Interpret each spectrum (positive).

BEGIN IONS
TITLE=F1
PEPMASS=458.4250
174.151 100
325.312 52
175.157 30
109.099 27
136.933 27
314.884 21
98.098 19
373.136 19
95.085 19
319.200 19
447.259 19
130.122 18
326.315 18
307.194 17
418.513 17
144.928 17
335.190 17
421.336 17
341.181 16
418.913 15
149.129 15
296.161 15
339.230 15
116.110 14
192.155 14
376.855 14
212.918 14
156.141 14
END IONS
Ion formula probably C27H56NO4+. A better scan would help confirm this. Some main peaks are unassigned, so the spectrum may be mixed. Observed at 441 s.

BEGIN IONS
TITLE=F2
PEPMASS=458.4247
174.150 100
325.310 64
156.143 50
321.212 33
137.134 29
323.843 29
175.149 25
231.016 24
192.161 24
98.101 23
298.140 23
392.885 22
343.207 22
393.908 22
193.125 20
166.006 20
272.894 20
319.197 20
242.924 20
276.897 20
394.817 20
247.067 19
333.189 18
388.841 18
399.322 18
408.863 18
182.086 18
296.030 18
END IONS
Ion formula probably C27H56NO4+. Some main peaks are unassigned, so the spectrum may be mixed. Observed at 442 s.

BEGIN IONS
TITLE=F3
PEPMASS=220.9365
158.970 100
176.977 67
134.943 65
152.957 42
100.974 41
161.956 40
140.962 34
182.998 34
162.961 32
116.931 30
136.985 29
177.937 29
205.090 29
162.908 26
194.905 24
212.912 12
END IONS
Likely inorganic or metal-containing ion. (p = 0.65). Observed at 444 s.

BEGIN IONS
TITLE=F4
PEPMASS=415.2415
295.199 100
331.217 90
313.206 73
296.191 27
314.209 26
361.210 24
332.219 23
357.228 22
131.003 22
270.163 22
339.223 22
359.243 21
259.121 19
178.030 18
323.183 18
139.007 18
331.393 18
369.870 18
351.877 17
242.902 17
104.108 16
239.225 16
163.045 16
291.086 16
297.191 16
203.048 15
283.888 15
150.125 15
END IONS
Mass differences fit 3 H2O to 361.210. Formula: undetermined. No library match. Observed at 451 s.

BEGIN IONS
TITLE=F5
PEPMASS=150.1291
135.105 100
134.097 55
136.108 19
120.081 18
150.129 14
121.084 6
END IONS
Tentative formulas, best first: C10H16N+ 0.55. Top candidate: [M+H]+ of C10H15N. If C10H16N+: assigned ions: 134.097 C9H12N+, 120.081 C8H10N+. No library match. Observed at 457 s.

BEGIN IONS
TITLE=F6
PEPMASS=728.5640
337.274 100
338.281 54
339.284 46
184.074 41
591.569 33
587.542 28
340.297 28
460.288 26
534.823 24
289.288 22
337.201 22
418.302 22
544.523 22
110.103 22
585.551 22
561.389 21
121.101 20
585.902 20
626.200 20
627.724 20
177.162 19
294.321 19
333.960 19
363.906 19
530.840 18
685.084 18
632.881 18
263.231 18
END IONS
Ion formula probably C41H79NO7P+. Observed at 475 s.

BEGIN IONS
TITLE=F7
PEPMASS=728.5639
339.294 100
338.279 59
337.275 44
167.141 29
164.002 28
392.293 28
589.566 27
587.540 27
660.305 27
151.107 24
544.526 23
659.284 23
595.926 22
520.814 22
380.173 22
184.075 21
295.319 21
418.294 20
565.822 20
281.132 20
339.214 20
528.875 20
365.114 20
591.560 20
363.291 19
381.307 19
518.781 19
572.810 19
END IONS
Ion formula probably C41H79NO7P+. Observed at 483 s.

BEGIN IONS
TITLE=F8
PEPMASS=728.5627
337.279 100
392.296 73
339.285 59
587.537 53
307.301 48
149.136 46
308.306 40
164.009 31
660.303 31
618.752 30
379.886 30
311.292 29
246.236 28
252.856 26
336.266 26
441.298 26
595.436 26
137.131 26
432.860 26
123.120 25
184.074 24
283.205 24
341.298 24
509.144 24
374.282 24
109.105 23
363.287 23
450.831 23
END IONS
Composition C41H79NO7P+; not identified further. Observed at 485 s.

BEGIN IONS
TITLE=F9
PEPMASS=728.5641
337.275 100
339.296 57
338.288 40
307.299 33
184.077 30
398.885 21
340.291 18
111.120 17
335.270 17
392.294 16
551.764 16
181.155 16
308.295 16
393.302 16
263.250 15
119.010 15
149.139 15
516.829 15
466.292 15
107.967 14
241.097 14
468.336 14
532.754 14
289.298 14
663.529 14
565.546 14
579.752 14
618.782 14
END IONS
Ion C41H79NO7P+, likely [M+H]+ of C41H78NO7P; structure open. Observed at 486 s.

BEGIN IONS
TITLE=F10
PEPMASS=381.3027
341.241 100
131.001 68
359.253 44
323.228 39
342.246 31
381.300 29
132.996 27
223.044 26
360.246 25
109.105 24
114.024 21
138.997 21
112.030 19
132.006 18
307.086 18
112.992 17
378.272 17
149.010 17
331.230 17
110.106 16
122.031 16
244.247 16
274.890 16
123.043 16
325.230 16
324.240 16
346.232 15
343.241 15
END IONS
Ion formula probably C21H42NaO4+. Another ion of the same compound would help confirm this. Some main peaks are unassigned, so the spectrum may be mixed. Observed at 500 s.

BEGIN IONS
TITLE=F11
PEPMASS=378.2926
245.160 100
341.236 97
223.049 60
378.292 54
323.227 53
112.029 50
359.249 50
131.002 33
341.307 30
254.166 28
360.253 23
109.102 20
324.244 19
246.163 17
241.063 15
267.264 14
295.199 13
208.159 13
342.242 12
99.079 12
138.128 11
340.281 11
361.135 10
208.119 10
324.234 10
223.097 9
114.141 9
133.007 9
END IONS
Formula: undetermined. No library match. Observed at 503 s.

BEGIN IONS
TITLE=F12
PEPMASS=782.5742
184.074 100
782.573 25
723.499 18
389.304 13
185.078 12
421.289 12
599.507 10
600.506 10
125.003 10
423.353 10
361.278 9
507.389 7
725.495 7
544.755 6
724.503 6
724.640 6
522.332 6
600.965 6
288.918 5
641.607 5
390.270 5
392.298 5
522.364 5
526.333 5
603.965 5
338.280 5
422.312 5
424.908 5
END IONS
Probably PC 36:4, C44H80NO8P, as [M+H]+. (p = 0.74). Observed at 504 s.
Peak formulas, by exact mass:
782.573 precursor
723.499 C41H72O8P+ loss of C3H9N
599.507 C39H67O4+
526.333 C28H49NO6P+
421.289 C25H42O3P+
392.298 C27H38NO+
184.074 C5H15NO4P+

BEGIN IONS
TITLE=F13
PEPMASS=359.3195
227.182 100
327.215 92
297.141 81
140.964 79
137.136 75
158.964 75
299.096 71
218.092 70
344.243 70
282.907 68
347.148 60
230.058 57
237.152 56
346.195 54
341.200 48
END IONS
Ion formula probably C21H43O4+. A better scan would help confirm this. Some main peaks are unassigned, so the spectrum may be mixed. Observed at 513 s.

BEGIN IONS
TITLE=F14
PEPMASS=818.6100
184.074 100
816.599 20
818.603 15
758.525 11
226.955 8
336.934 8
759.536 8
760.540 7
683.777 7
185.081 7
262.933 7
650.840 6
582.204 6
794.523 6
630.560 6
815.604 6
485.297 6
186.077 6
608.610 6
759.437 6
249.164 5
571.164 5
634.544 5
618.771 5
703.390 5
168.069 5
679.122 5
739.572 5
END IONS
A weak lead: PC O-40:7, C48H84NO7P, [M+H]+. (p = 0.57). Observed at 524 s.
Peak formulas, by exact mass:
818.603 precursor
759.536 C45H76O7P+ loss of C3H9N
758.525 C45H75O7P+•
630.560 C37H77NO4P+
249.164 C19H21+
184.074 C5H15NO4P+

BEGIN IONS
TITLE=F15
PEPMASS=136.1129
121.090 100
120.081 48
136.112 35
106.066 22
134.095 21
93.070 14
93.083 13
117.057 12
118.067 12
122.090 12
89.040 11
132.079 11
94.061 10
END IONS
Composition C9H14N+; not identified further. A better scan would help confirm this. (p = 0.94). Observed at 529 s.
Peak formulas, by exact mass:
136.112 precursor
121.090 C8H11N+•
120.081 C8H10N+ loss of CH4
106.066 C7H8N+ loss of C2H6
93.070 C7H9+ loss of C2H5N

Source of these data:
Species: Homo sapiens
Mass spectrometer: maXis
Preparation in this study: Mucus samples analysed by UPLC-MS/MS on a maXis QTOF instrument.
Material: sinus mucus
Study: CF sinusitis samples
